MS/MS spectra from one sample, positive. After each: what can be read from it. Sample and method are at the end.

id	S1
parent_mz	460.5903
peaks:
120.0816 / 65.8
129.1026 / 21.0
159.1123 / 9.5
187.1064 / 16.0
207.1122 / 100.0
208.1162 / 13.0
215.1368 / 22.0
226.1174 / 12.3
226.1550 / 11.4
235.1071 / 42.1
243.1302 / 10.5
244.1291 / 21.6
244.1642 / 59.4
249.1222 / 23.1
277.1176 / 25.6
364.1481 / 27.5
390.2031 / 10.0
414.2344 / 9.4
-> Fragments with one fitting formula: 129.1026 C6H13N2O+, 120.0816 C8H10N+. Often a marker: 120.0816 (phenylalanine immonium); isomers are possible. No confident formula. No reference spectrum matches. tR 233 s.

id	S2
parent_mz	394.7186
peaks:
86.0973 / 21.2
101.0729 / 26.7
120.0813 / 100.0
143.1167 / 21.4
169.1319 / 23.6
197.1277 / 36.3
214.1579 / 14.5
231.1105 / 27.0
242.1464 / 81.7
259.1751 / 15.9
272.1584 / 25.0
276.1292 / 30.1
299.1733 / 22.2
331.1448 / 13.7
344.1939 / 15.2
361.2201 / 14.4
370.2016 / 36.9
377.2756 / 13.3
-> Fragments with one fitting formula: 120.0813 C8H10N+, 86.0973 C5H12N+. Often a marker: 120.0813 (phenylalanine immonium), 86.0973 (leucine or isoleucine immonium); isomers are possible. No confident formula. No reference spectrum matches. tR 234 s.

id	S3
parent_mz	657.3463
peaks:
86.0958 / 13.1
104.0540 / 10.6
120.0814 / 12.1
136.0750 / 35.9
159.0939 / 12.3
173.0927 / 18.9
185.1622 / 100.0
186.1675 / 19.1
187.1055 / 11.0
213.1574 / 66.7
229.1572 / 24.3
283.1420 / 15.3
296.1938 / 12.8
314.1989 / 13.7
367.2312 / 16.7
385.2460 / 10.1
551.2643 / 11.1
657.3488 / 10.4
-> Fragments with one fitting formula: 120.0814 C8H10N+, 86.0958 C5H12N+. No confident formula. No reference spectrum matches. tR 234 s.

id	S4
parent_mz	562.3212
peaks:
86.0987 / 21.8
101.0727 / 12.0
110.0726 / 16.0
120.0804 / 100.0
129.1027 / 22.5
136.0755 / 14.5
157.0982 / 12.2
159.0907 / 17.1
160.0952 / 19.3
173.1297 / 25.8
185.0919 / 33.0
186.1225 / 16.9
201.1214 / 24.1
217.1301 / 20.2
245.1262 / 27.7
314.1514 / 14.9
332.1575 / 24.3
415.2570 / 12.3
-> Likely formula C28H43N5O7 ([M+H]+, ion C28H44N5O7+). Likely class: Polypeptides. This scan alone may not settle the call. tR 234 s.
Candidates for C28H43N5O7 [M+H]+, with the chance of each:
- CCC(C)C(NC(=O)C(CO)NC(=O)C1CCCN1C(=O)C(N)Cc1ccccc1)C(=O)NC(C(=O)O)C(C)C (in silico) 0.06
- CC(C)CC(NC(=O)C(CO)NC(=O)C1CCCN1C(=O)C(N)Cc1ccccc1)C(=O)NC(C(=O)O)C(C)C (in silico) 0.05
- none of these 0.89
Assigned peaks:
- 120.0804 C8H10N+
- 129.1027 C6H13N2O+
- 136.0755 C8H10NO+
- 159.0907 C10H11N2+
- 185.0919 C8H13N2O3+
- 186.1225 C8H16N3O2+
- 217.1301 C8H17N4O3+
- 332.1575 C12H22N5O6+

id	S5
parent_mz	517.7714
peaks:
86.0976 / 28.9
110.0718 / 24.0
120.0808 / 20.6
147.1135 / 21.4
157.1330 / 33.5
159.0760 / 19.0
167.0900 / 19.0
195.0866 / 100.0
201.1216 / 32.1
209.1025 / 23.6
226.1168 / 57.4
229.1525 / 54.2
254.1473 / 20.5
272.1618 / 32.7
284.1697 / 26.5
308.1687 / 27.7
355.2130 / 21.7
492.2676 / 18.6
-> Fragments with one fitting formula: 159.0760 C6H11N2O3+, 120.0808 C8H10N+. Often a marker: 120.0808 (phenylalanine immonium); isomers are possible. No confident formula. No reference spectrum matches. tR 234 s.

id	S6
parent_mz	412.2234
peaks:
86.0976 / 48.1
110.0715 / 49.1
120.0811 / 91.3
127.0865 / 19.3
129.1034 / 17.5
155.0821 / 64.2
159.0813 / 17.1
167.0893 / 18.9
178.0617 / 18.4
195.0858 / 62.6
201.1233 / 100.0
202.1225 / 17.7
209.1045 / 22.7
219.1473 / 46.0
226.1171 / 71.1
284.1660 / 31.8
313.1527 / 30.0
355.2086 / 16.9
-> Fragments with one fitting formula: 120.0811 C8H10N+. Often a marker: 120.0811 (phenylalanine immonium); isomers are possible. No confident formula. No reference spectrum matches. tR 235 s.

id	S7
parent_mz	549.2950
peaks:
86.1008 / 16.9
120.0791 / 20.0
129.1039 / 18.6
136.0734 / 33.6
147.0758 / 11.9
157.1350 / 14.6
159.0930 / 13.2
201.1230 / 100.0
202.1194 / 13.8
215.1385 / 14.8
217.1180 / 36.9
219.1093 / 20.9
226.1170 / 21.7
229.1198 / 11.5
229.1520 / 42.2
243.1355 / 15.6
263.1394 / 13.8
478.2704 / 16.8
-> Fragments with one fitting formula: 147.0758 C5H11N2O3+. No confident formula. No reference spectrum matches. tR 235 s.

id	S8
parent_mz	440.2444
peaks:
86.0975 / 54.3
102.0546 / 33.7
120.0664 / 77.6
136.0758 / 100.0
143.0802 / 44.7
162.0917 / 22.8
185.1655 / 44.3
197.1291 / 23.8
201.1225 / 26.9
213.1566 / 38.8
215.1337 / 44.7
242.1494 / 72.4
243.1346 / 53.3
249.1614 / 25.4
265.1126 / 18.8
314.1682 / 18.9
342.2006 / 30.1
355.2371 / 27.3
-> Fragments with one fitting formula: 120.0664 C4H10NO3+, 102.0546 C4H8NO2+. No confident formula. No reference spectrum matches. tR 238 s.

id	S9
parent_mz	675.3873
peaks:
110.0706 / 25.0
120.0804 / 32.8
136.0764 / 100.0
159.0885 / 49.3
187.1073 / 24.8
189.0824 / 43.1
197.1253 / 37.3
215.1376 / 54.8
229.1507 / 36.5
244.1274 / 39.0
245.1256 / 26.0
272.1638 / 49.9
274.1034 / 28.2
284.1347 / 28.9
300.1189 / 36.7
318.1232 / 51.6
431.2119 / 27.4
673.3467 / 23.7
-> Fragments with one fitting formula: 136.0764 C8H10NO+, 120.0804 C8H10N+, 110.0706 C5H8N3+. Often a marker: 136.0764 (tyrosine immonium), 120.0804 (phenylalanine immonium), 110.0706 (histidine immonium); isomers are possible. No confident formula. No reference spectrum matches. tR 238 s.

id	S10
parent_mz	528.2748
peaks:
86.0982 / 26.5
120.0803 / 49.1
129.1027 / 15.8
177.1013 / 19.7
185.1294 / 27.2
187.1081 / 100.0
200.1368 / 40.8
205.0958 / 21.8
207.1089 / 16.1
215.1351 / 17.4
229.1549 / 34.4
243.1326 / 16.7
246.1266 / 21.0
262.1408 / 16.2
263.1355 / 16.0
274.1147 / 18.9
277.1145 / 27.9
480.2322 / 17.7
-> Ion formula probably C22H38N7O8+. The call may need more than this one scan. tR 238 s.
Assigned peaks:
- 120.0803 C8H10N+
- 129.1027 C6H13N2O+
- 177.1013 C10H13N2O+
- 185.1294 C9H17N2O2+
- 187.1081 C8H15N2O3+
- 207.1089 C6H15N4O4+
- 229.1549 C11H21N2O3+
- 246.1266 C18H16N+
- 263.1355 C9H19N4O5+
- 274.1147 C9H16N5O5+
- 277.1145 C9H17N4O6+
- 480.2322 C21H32N6O7+•

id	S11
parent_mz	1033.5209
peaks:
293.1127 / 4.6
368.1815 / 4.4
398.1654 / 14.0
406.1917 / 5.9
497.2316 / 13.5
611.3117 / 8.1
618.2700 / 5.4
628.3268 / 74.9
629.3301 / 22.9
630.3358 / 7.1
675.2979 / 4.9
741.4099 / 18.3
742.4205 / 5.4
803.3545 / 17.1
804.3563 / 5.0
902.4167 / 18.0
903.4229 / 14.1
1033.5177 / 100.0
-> Ion formula probably C47H73N10O16+. tR 239 s.
Assigned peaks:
- 902.4167 C42H60N7O15+ loss of C5H13N3O
- 1033.5177 C47H73N10O16+ precursor

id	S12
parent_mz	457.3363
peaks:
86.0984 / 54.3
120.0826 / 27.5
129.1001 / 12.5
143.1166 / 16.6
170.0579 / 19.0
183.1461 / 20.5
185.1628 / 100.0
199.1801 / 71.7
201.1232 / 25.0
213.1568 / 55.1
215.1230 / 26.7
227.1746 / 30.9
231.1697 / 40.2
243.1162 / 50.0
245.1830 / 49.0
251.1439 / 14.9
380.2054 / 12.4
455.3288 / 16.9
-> Ion formula probably C23H45N4O5+. Much of the strong signal is not assigned to this ion. tR 240 s.

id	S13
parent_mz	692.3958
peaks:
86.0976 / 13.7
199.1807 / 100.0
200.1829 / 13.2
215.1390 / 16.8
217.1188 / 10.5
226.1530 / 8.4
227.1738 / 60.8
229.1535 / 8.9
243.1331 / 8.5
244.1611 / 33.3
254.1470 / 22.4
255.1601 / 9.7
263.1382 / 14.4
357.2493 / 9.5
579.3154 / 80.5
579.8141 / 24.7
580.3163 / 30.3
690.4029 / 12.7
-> No confident formula. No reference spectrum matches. tR 241 s.

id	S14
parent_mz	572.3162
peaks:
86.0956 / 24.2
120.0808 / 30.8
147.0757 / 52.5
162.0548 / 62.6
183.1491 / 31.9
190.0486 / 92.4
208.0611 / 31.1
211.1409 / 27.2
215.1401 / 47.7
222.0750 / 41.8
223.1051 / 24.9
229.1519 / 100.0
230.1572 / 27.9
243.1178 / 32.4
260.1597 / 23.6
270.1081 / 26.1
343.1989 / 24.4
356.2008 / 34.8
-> Fragments with one fitting formula: 147.0757 C5H11N2O3+, 120.0808 C8H10N+, 86.0956 C5H12N+. Often a marker: 120.0808 (phenylalanine immonium), 86.0956 (leucine or isoleucine immonium); isomers are possible. No confident formula. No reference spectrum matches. tR 241 s.

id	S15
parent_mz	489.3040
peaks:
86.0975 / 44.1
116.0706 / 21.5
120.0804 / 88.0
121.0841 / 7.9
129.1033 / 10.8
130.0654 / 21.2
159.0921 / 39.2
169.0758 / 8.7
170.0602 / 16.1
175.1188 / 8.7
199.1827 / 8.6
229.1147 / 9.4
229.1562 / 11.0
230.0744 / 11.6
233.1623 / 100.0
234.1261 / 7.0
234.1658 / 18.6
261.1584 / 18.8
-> Likely formula C26H40N4O5 ([M+H]+, ion C26H41N4O5+). Likely class: Polypeptides. This scan alone may not settle the call. tR 242 s.
Assigned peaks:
- 116.0706 C5H10NO2+
- 120.0804 C8H10N+
- 130.0654 C9H8N+
- 159.0921 C10H11N2+
- 169.0758 C11H9N2+
- 170.0602 C11H8NO+
- 175.1188 C6H15N4O2+
- 229.1562 C14H19N3+•
- 234.1261 C17H16N+
- 261.1584 C15H21N2O2+

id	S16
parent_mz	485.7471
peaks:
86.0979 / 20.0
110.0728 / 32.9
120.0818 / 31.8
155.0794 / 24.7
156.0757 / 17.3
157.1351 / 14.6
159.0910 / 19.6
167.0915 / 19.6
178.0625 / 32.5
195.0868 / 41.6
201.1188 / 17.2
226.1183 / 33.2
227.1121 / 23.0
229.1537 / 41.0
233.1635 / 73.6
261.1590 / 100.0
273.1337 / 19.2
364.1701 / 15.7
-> Fragments with one fitting formula: 159.0910 C10H11N2+. Often a marker: 159.0910 (tryptophan immonium); isomers are possible. No confident formula. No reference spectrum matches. tR 243 s.

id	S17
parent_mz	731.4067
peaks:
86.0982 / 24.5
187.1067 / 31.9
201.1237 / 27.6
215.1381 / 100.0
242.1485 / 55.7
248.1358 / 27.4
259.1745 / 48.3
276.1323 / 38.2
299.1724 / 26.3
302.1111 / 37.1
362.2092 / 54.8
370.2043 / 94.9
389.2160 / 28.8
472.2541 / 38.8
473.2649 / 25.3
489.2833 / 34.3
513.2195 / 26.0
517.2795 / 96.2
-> Likely formula C35H54N8O9 ([M+H]+, ion C35H55N8O9+). tR 244 s.
Assigned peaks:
- 201.1237 C9H17N2O3+
- 215.1381 C10H19N2O3+
- 248.1358 C8H18N5O4+
- 513.2195 C23H29N8O6+

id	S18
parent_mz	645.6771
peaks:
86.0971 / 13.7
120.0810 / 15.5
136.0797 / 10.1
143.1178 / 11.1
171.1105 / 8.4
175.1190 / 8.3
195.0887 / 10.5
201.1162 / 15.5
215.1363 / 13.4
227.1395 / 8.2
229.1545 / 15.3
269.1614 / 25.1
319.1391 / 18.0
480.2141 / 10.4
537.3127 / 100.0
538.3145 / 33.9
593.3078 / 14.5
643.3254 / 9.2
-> Fragments with one fitting formula: 120.0810 C8H10N+, 86.0971 C5H12N+. Often a marker: 120.0810 (phenylalanine immonium); isomers are possible. No confident formula. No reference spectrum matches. tR 244 s.

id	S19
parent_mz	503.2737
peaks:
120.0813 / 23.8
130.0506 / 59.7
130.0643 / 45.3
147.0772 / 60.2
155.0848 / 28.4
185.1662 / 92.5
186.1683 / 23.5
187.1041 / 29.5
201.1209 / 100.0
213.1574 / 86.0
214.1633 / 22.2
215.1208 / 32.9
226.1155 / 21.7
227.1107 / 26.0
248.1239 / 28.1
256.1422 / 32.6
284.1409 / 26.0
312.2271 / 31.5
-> Fragments with one fitting formula: 155.0848 C12H11+, 130.0643 C9H8N+, 130.0506 C5H8NO3+, 120.0813 C8H10N+. Often a marker: 130.0643 (indole methylene), 120.0813 (phenylalanine immonium); isomers are possible. No confident formula. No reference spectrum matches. tR 244 s.

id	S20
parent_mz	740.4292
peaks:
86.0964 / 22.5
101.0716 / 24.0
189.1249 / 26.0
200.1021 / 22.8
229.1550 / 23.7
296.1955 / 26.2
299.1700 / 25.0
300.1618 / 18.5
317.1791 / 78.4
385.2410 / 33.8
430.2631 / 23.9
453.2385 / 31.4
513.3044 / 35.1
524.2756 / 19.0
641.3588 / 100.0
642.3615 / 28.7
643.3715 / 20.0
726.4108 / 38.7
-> Fragments with one fitting formula: 101.0716 C4H9N2O+, 86.0964 C5H12N+. Often a marker: 86.0964 (leucine or isoleucine immonium); isomers are possible. No confident formula. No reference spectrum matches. tR 245 s.

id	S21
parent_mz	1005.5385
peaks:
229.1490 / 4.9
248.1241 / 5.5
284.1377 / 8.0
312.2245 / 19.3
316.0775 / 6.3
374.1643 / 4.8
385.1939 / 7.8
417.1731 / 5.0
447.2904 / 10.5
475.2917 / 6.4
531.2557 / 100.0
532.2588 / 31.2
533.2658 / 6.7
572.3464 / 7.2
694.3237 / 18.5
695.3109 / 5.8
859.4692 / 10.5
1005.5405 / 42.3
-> Ion formula probably C50H73N10O12+. Much of the strong signal is not assigned to this ion. tR 245 s.

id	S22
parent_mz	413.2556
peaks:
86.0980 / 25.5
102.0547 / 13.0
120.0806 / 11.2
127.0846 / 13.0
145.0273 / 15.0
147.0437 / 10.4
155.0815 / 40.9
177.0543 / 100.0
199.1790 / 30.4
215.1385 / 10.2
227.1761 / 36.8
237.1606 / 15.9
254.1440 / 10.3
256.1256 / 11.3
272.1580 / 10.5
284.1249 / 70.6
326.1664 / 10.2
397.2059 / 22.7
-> Fragments with one fitting formula: 120.0806 C8H10N+, 102.0547 C4H8NO2+. No confident formula. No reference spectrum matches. tR 248 s.

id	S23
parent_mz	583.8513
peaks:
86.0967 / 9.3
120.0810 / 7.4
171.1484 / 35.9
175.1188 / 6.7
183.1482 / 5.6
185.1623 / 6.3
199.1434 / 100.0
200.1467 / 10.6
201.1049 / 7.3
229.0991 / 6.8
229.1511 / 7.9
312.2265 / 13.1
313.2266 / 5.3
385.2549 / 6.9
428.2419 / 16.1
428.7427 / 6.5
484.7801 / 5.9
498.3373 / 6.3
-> Fragments with one fitting formula: 120.0810 C8H10N+, 86.0967 C5H12N+. No confident formula. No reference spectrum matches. tR 249 s.

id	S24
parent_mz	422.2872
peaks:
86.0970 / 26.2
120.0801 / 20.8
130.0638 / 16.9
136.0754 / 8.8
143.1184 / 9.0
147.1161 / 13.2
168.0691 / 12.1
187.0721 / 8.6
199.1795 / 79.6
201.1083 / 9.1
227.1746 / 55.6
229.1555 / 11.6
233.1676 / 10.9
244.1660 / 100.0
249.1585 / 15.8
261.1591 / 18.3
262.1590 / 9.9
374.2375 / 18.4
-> Fragments with one fitting formula: 147.1161 C11H15+, 143.1184 C7H15N2O+, 120.0801 C8H10N+, 86.0970 C5H12N+. Often a marker: 120.0801 (phenylalanine immonium), 86.0970 (leucine or isoleucine immonium); isomers are possible. No confident formula. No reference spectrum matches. tR 249 s.

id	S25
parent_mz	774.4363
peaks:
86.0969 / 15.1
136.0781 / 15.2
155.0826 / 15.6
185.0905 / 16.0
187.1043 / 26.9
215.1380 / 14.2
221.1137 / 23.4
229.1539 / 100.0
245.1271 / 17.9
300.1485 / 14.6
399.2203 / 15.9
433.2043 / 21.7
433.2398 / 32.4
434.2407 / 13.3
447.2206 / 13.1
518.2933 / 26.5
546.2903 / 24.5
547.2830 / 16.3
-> Fragments with one fitting formula: 86.0969 C5H12N+. Often a marker: 86.0969 (leucine or isoleucine immonium); isomers are possible. No confident formula. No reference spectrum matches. tR 251 s.

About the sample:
Sample origin: Mus musculus
Acquired on: maXis 4G
Preparation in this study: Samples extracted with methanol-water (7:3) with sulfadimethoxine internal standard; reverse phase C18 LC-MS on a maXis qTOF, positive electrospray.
Extract: methanol-water (7:3)
Treatment: glycocholic acid gavage
Material: ileum
Title: Bile acids gavage experiment
Tags: bile acids, mice
Repository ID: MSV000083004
